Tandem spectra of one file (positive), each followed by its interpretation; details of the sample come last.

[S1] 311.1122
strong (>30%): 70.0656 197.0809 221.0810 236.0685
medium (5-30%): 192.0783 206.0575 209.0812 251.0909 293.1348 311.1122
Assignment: Neutral losses: C2H4O2 to 251.0909. Fragments with one fitting formula: 70.0656 C4H8N+. Commonly read as 70.0656 (proline immonium), though other structures fit. Retention time: 1.9 min.

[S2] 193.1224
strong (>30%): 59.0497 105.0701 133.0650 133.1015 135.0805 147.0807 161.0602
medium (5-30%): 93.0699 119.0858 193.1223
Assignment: The ion is C12H17O2+. Retention time: 1.9 min.
Annotated peaks: 59.0497 = C3H7O+; 93.0699 = C7H9+; 105.0701 = C8H9+ loss of C4H8O2; 119.0858 = C9H11+ loss of C3H6O2; 133.0650 = C9H9O+ loss of C3H8O; 133.1015 = C10H13+ loss of C2H4O2; 135.0805 = C9H11O+ loss of C3H6O; 147.0807 = C10H11O+ loss of C2H6O; 193.1223 = C12H17O2+ (precursor)

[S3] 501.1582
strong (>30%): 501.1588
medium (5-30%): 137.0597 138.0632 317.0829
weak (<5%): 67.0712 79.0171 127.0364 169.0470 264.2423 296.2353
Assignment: C20H30NaO13+; most likely C20H30O13 as [M+Na]+. No structure assigned. A better scan would help confirm this. Retention time: 2.0 min.
Annotated peaks: 79.0171 = C5H3O+; 127.0364 = C4H8NaO3+; 137.0597 = C8H9O2+; 169.0470 = C6H10NaO4+; 501.1588 = C20H30NaO13+ (precursor)

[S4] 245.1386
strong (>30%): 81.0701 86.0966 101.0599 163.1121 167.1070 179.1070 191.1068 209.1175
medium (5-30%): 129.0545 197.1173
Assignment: Neutral losses: 2 H2O to 209.1175, 3 H2O to 191.1068. Fragments with one fitting formula: 167.1070 C10H15O2+, 129.0545 C6H9O3+, 101.0599 C5H9O2+, 86.0966 C5H12N+, 81.0701 C6H9+. Commonly read as 86.0966 (leucine or isoleucine immonium), though other structures fit. Retention time: 2.0 min.

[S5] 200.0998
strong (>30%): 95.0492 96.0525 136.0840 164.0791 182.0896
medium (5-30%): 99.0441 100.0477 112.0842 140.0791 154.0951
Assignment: Ion formula probably C10H15O4+. What was isolated is the M+1 isotope of that ion. Retention time: 2.0 min.

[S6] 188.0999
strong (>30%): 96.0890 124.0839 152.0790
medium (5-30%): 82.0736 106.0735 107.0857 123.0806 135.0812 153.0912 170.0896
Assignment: The ion is C9H15O4+. What was isolated is the M+1 isotope of that ion. Retention time: 2.0 min.

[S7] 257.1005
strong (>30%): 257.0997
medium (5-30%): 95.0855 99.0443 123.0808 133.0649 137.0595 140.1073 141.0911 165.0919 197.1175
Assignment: Fragments with one fitting formula: 141.0911 C8H13O2+, 99.0443 C5H7O2+, 95.0855 C7H11+. Retention time: 2.1 min.

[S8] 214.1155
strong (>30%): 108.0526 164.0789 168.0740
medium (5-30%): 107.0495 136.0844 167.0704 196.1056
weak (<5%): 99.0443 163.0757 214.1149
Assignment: The ion is C11H17O4+. What was isolated is the M+1 isotope of that ion. Retention time: 2.1 min.

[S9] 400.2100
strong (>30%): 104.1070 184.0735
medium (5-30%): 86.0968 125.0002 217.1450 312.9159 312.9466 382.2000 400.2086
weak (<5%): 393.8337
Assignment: Tentatively the lipid LPC 8:0;O (C16H34NO8P, [M+H]+). Retention time: 2.1 min.
Annotated peaks: 86.0968 = C5H12N+; 104.1070 = C5H14NO+; 125.0002 = C2H6O4P+; 184.0735 = C5H15NO4P+; 382.2000 = C16H33NO7P+ loss of H2O; 400.2086 = C16H35NO8P+ (precursor)

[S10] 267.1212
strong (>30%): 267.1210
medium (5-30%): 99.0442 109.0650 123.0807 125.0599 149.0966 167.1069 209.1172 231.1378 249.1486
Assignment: C12H20NaO5+; most likely C12H20O5 as [M+Na]+. No structure assigned. Retention time: 2.2 min.
Annotated peaks: 99.0442 = C5H7O2+; 109.0650 = C7H9O+; 125.0599 = C7H9O2+; 149.0966 = C10H13O+; 167.1069 = C10H15O2+; 209.1172 = C12H17O3+ loss of H3NaO2; 267.1210 = C12H20NaO5+ (precursor)

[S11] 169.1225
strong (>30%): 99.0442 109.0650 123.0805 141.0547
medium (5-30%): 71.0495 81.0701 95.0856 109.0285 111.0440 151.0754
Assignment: C10H17O2+; most likely C10H16O2 as [M+H]+. No structure assigned. Retention time: 2.2 min.
Annotated peaks: 71.0495 = C4H7O+ loss of C6H10O; 81.0701 = C6H9+ loss of C4H8O2; 95.0856 = C7H11+ loss of C3H6O2; 99.0442 = C5H7O2+ loss of C5H10; 109.0650 = C7H9O+ loss of C3H8O; 111.0440 = C6H7O2+ loss of C4H10

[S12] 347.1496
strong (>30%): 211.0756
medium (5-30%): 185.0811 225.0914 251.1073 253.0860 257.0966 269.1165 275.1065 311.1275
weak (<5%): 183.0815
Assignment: [M+H]+ of C19H22O6; a weak lead is Oc1ccc2cc1-c1cc(ccc1O)CC(O)C(O)CC(O)C(O)C2 or something close to it. Retention time: 2.2 min.
Chance of each structure for C19H22O6 [M+H]+: Oc1ccc2cc1-c1cc(ccc1O)CC(O)C(O)CC(O)C(O)C2, p=0.35; Oc1ccc2cc1-c1cc(ccc1O)CC(O)C(O)C(O)CC(O)C2, p=0.11; other, p=0.54
Annotated peaks: 183.0815 = C13H11O+; 185.0811 = C9H13O4+; 211.0756 = C14H11O2+; 225.0914 = C15H13O2+; 251.1073 = C17H15O2+ loss of C2H8O4; 253.0860 = C16H13O3+ loss of C3H10O3; 257.0966 = C19H13O+ loss of H10O5; 275.1065 = C19H15O2+ loss of H8O4; 311.1275 = C19H19O4+ loss of 2 H2O

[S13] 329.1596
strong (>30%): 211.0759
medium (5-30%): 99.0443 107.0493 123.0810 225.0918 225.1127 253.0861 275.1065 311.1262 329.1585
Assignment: Ion formula probably C16H25O7+. This ion alone may not settle the call. Retention time: 2.2 min.
Annotated peaks: 99.0443 = C5H7O2+; 107.0493 = C7H7O+; 211.0759 = C14H11O2+; 225.0918 = C15H13O2+; 225.1127 = C12H17O4+; 329.1585 = C16H25O7+ (precursor)

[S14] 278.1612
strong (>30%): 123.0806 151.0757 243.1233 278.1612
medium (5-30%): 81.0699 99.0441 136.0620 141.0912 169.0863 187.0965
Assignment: Neutral losses: H2O + NH3 to 243.1233. Fragments with one fitting formula: 141.0912 C8H13O2+, 136.0620 C5H6N5+, 99.0441 C5H7O2+, 81.0699 C6H9+. Commonly read as 136.0620 (protonated adenine), though other structures fit. Retention time: 2.3 min.

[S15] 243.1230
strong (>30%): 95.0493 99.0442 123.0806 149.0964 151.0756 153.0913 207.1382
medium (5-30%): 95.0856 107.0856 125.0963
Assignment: C12H19O5+; most likely C12H18O5 as [M+H]+. No structure assigned. Retention time: 2.3 min.
Annotated peaks: 95.0493 = C6H7O+; 95.0856 = C7H11+; 99.0442 = C5H7O2+; 107.0856 = C8H11+; 125.0963 = C8H13O+; 149.0964 = C10H13O+ loss of C2H6O4; 151.0756 = C9H11O2+ loss of C3H8O3; 153.0913 = C9H13O2+ loss of C3H6O3

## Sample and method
Organism or sample type: Homo sapiens
Instrument: Q Exactive
Material: skin swab
Study: Pharm vs Control Skin study
